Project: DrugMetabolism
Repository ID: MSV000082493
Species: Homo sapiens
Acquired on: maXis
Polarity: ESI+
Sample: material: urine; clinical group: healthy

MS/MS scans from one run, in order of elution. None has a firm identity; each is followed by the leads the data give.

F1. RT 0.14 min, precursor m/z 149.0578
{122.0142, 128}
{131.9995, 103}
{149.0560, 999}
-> Tentative composition C7H10NaO2+. A better scan would help confirm this.

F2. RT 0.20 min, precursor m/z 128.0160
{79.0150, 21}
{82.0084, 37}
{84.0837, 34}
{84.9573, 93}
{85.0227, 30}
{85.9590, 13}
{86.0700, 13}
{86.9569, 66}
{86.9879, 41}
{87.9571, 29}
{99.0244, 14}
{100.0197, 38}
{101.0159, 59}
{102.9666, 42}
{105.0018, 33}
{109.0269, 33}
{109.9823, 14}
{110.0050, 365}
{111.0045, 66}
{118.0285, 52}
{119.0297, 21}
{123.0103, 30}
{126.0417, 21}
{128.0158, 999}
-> Ion formula C5H6NOS+; adduct and structure open. A better scan would help confirm this.

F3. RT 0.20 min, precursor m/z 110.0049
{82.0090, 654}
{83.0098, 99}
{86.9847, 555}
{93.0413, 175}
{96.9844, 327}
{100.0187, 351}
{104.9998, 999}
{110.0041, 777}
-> Tentative composition C5H4NS+. Another ion of the same compound would help confirm this.
